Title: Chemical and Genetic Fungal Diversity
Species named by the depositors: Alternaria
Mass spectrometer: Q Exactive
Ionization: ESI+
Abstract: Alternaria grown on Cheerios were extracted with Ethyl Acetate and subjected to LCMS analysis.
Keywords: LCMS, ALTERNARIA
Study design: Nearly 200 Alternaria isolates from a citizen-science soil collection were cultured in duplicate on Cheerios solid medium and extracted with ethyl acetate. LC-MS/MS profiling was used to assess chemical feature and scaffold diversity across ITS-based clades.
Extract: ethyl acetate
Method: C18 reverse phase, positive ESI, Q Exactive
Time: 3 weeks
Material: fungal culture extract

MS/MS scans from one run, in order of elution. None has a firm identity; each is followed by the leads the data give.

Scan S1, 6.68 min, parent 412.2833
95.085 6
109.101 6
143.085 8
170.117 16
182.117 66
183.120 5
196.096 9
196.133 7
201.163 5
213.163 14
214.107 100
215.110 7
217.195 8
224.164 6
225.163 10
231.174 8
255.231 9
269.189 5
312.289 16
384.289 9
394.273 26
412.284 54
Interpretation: Composition C26H38NO3+; not identified further. Class: Prenol lipids. Estimated probability 0.99.
Annotated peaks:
412.284 precursor
394.273 C26H36NO2+ (H2O lost)
384.289 C25H38NO2+ (CO lost)
269.189 C19H25O+
255.231 C16H31O2+
231.174 C16H23O+
225.163 C17H21+
224.164 C13H22NO2+
217.195 C16H25+
213.163 C16H21+
201.163 C15H21+
196.133 C11H18NO2+
196.096 C10H14NO3+
182.117 C10H16NO2+
170.117 C9H16NO2+
143.085 C11H11+
109.101 C8H13+
95.085 C7H11+

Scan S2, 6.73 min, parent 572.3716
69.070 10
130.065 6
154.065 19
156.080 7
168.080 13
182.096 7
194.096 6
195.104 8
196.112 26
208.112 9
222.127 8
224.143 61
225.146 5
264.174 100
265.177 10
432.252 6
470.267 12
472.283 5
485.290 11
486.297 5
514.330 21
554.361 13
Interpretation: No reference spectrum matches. Ranked ion formulas (unconfirmed): C37H50NO4+, score 0.83. Assuming C37H50NO4+: assigned ions: 554.361 C37H48NO3+, 514.330 C34H44NO3+, 472.283 C31H38NO3+, 470.267 C31H36NO3+, 432.252 C28H34NO3+, 264.174 C19H22N+, 224.143 C16H18N+, 222.127 C16H16N+, 208.112 C15H14N+, 196.112 C14H14N+, 194.096 C14H12N+, 182.096 C13H12N+, 168.080 C12H10N+, 156.080 C11H10N+, 154.065 C11H8N+, 130.065 C9H8N+, 69.070 C5H9+. Losses from the precursor: H2O to 554.361.

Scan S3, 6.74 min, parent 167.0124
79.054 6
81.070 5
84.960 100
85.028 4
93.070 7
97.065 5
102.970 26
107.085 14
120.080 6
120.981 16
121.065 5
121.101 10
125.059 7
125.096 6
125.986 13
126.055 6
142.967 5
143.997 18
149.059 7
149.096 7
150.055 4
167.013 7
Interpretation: Reads as inorganic or metal-containing ion. Estimated probability 0.80.

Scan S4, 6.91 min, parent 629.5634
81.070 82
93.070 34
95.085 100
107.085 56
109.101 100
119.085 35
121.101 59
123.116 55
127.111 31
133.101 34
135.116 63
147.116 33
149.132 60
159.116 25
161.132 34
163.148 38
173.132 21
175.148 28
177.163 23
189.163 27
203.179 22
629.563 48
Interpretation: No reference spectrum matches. Ranked ion formulas (unconfirmed): C45H73O+, score 0.85. Top candidate: [M+H]+ of C45H72O. Assuming C45H73O+: main product ions: 203.179 C15H23+, 189.163 C14H21+, 177.163 C13H21+, 175.148 C13H19+, 173.132 C13H17+, 163.148 C12H19+, 161.132 C12H17+, 159.116 C12H15+, 149.132 C11H17+, 147.116 C11H15+, 135.116 C10H15+, 133.101 C10H13+, 127.111 C8H15O+, 123.116 C9H15+, 121.101 C9H13+, 119.085 C9H11+, 109.101 C8H13+, 107.085 C8H11+, 95.085 C7H11+, 93.070 C7H9+, 81.070 C6H9+.

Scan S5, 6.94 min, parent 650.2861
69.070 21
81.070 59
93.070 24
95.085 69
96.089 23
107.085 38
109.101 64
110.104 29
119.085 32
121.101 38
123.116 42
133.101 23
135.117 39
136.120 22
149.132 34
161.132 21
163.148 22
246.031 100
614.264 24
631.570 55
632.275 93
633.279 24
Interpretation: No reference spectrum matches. Ranked ion formulas (unconfirmed): C36H45NO8P+, score 0.34. Losses from the precursor: H2O to 632.275, 2 H2O to 614.264. Low-mass fragments fit 163.148 C12H19+, 161.132 C12H17+, 149.132 C11H17+, 135.117 C10H15+, 133.101 C10H13+, 123.116 C9H15+, 121.101 C9H13+, 119.085 C9H11+, 109.101 C8H13+, 107.085 C8H11+, 95.085 C7H11+, 93.070 C7H9+, 81.070 C6H9+, 69.070 C5H9+.

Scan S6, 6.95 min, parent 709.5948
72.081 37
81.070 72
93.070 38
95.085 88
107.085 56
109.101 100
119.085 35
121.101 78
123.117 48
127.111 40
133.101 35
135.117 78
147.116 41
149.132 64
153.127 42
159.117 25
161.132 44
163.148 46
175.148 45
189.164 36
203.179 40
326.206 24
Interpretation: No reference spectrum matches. No formula scored well. Low-mass fragments fit 163.148 C12H19+, 161.132 C12H17+, 159.117 C12H15+, 153.127 C10H17O+, 149.132 C11H17+, 147.116 C11H15+, 135.117 C10H15+, 133.101 C10H13+, 127.111 C8H15O+, 123.117 C9H15+, 121.101 C9H13+, 119.085 C9H11+, 109.101 C8H13+, 107.085 C8H11+, 95.085 C7H11+, 93.070 C7H9+, 81.070 C6H9+, 72.081 C4H10N+.

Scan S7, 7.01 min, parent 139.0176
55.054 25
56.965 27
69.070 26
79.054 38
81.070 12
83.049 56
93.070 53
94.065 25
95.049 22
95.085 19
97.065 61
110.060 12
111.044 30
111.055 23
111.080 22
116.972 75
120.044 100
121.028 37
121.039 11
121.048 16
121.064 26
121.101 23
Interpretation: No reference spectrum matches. No formula scored well. Low-mass fragments fit 55.054 C4H7+.

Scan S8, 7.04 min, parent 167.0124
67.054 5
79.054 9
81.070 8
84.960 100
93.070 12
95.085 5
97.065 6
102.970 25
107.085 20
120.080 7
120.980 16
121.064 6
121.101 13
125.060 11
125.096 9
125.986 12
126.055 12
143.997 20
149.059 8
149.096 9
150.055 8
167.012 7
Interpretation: Reads as calcium adduct ion (CaC5H7N2O2+). Estimated probability 0.54.

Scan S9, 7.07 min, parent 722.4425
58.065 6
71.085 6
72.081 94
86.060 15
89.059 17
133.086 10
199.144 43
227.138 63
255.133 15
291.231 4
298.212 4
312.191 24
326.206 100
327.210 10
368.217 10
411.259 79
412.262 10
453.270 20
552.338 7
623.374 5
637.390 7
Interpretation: Tentative composition C35H60N7O9+. Estimated probability 0.51.
Annotated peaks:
637.390 C31H53N6O8+ (C4H7NO lost)
623.374 C30H51N6O8+ (C5H9NO lost)
552.338 C27H46N5O7+
453.270 C22H37N4O6+
368.217 C18H30N3O5+
326.206 C16H28N3O4+
312.191 C15H26N3O4+
298.212 C15H28N3O3+
291.231 C19H31O2+
255.133 C12H19N2O4+
227.138 C11H19N2O3+
199.144 C10H19N2O2+
86.060 C4H8NO+
72.081 C4H10N+
71.085 C5H11+
58.065 C3H8N+

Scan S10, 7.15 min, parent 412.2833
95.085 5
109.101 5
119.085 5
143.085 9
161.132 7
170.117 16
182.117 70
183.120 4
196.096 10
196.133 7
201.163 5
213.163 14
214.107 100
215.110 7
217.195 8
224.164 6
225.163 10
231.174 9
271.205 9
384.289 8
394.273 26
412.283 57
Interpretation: Composition C26H38NO3+; not identified further. Class: Prenol lipids. Estimated probability 0.99.
Annotated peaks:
412.283 precursor
394.273 C26H36NO2+ (H2O lost)
384.289 C25H38NO2+ (CO lost)
271.205 C19H27O+
231.174 C16H23O+
225.163 C17H21+
224.164 C13H22NO2+
217.195 C16H25+
213.163 C16H21+
201.163 C15H21+
196.133 C11H18NO2+
196.096 C10H14NO3+
182.117 C10H16NO2+
170.117 C9H16NO2+
161.132 C12H17+
143.085 C11H11+
119.085 C9H11+
109.101 C8H13+
95.085 C7H11+

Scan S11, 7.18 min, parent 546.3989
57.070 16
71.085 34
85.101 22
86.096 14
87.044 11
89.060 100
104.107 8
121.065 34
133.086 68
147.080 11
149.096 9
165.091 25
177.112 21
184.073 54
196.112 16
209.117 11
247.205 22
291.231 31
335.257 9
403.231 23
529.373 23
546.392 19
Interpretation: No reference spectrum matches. No formula scored well. Losses from the precursor: NH3 to 529.373. Low-mass fragments fit 165.091 C10H13O2+, 149.096 C10H13O+, 133.086 C6H13O3+, 121.065 C8H9O+, 104.107 C5H14NO+, 89.060 C4H9O2+, 87.044 C4H7O2+, 86.096 C5H12N+, 85.101 C6H13+, 71.085 C5H11+, 57.070 C4H9+. Possible markers: 133.086 (polyethylene glycol unit), 89.060 (polyethylene glycol unit).

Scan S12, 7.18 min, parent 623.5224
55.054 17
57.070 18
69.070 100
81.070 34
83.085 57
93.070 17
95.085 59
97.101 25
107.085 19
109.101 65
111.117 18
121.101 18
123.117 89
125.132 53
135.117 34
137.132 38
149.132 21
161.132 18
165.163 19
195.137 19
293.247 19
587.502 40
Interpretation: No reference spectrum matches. Ranked ion formulas (unconfirmed): C38H71O6+, score 0.83. Top candidate: [M+H]+ of C38H70O6. Assuming C38H71O6+: fragment formulas: 587.502 C38H67O4+, 293.247 C19H33O2+, 195.137 C12H19O2+, 165.163 C12H21+, 161.132 C12H17+, 149.132 C11H17+, 137.132 C10H17+, 135.117 C10H15+, 125.132 C9H17+, 123.117 C9H15+, 121.101 C9H13+, 111.117 C8H15+, 109.101 C8H13+, 107.085 C8H11+, 97.101 C7H13+, 95.085 C7H11+, 93.070 C7H9+, 83.085 C6H11+, 81.070 C6H9+, 69.070 C5H9+, 57.070 C4H9+, 55.054 C4H7+. Losses from the precursor: 2 H2O to 587.502.

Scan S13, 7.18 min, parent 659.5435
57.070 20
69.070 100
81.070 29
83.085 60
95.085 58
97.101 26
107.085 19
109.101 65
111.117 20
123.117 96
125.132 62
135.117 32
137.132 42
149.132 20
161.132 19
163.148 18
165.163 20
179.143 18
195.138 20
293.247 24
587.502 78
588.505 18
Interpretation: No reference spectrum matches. Ranked ion formulas (unconfirmed): C38H75O8+, score 0.87. Top candidate: [M+H]+ of C38H74O8. Assuming C38H75O8+: peaks explained: 587.502 C38H67O4+, 293.247 C19H33O2+, 195.138 C12H19O2+, 179.143 C12H19O+, 165.163 C12H21+, 163.148 C12H19+, 161.132 C12H17+, 149.132 C11H17+, 137.132 C10H17+, 135.117 C10H15+, 125.132 C9H17+, 123.117 C9H15+, 111.117 C8H15+, 109.101 C8H13+, 107.085 C8H11+, 97.101 C7H13+, 95.085 C7H11+, 83.085 C6H11+, 81.070 C6H9+, 69.070 C5H9+, 57.070 C4H9+.

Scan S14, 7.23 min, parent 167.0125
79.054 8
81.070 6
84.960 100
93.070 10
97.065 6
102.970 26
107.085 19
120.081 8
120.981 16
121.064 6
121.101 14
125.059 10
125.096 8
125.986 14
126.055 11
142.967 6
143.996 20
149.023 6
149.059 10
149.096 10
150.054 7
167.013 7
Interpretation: Reads as calcium adduct ion (CaC5H7N2O2+). Estimated probability 0.54.

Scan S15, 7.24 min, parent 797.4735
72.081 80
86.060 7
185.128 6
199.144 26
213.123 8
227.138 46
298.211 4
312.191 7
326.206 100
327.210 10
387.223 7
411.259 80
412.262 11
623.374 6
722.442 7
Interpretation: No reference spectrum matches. No formula scored well. Low-mass fragments fit 86.060 C4H8NO+, 72.081 C4H10N+.

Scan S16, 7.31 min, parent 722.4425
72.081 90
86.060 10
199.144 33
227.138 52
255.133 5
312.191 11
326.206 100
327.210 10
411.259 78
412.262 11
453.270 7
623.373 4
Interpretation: Tentative composition C35H60N7O9+. Estimated probability 0.51.
Annotated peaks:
623.373 C30H51N6O8+ (C5H9NO lost)
453.270 C22H37N4O6+
326.206 C16H28N3O4+
312.191 C15H26N3O4+
255.133 C12H19N2O4+
227.138 C11H19N2O3+
199.144 C10H19N2O2+
86.060 C4H8NO+
72.081 C4H10N+

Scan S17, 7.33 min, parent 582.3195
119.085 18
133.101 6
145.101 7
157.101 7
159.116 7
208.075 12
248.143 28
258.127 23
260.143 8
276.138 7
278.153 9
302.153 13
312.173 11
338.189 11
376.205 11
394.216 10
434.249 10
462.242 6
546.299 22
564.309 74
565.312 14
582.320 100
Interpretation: Tentative composition C37H44NO5+. Estimated probability 0.82.
Annotated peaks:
582.320 precursor
564.309 C37H42NO4+ (H2O lost)
546.299 C37H40NO3+ (2 H2O lost)
462.242 C32H32NO2+
394.216 C28H28NO+
376.205 C28H26N+
338.189 C25H24N+
312.173 C23H22N+
302.153 C21H20NO+
278.153 C19H20NO+
276.138 C19H18NO+
260.143 C19H18N+
258.127 C19H16N+
248.143 C18H18N+
208.075 C14H10NO+
159.116 C12H15+
157.101 C12H13+
145.101 C11H13+
133.101 C10H13+
119.085 C9H11+

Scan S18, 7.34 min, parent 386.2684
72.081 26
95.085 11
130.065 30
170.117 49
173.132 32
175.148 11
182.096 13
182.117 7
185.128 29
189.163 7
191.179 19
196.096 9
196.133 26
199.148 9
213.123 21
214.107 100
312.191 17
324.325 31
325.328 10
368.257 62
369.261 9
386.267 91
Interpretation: Ion C24H36NO3+, likely [M+H]+ of C24H35NO3; structure open. Estimated probability 0.88.
Annotated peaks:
386.267 precursor
368.257 C24H34NO2+ (H2O lost)
199.148 C15H19+
196.133 C11H18NO2+
196.096 C10H14NO3+
191.179 C14H23+
189.163 C14H21+
182.117 C10H16NO2+
182.096 C13H12N+
175.148 C13H19+
173.132 C13H17+
170.117 C9H16NO2+
130.065 C9H8N+
95.085 C7H11+
72.081 C4H10N+

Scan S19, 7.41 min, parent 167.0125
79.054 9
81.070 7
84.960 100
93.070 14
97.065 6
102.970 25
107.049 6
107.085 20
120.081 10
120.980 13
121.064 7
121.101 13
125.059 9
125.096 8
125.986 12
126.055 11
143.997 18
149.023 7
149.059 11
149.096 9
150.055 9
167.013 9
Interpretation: Reads as calcium adduct ion (CaC5H7N2O2+). Estimated probability 0.54.

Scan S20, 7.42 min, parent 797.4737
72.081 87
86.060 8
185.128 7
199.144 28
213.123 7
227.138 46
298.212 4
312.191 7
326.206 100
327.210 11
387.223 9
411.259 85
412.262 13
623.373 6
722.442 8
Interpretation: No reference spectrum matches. No formula scored well. Low-mass fragments fit 86.060 C4H8NO+, 72.081 C4H10N+.

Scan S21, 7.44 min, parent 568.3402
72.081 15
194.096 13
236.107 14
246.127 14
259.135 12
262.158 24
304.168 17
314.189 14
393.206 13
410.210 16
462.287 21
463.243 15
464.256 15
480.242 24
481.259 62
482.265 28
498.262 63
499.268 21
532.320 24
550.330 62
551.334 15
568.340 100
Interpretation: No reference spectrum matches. No formula scored well. Losses from the precursor: H2O to 550.330, 2 H2O to 532.320. Low-mass fragments fit 72.081 C4H10N+.

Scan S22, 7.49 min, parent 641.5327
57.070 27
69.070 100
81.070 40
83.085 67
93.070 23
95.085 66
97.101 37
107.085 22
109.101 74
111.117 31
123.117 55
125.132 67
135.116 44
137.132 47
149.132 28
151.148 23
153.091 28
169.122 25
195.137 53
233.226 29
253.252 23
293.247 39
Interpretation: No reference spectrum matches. Ranked ion formulas (unconfirmed): C38H73O7+, score 0.81. Top candidate: [M+H]+ of C38H72O7. Assuming C38H73O7+: assigned ions: 293.247 C19H33O2+, 253.252 C17H33O+, 233.226 C17H29+, 195.137 C12H19O2+, 169.122 C10H17O2+, 153.091 C9H13O2+, 151.148 C11H19+, 149.132 C11H17+, 137.132 C10H17+, 135.116 C10H15+, 125.132 C9H17+, 123.117 C9H15+, 111.117 C8H15+, 109.101 C8H13+, 107.085 C8H11+, 97.101 C7H13+, 95.085 C7H11+, 93.070 C7H9+, 83.085 C6H11+, 81.070 C6H9+, 69.070 C5H9+, 57.070 C4H9+.
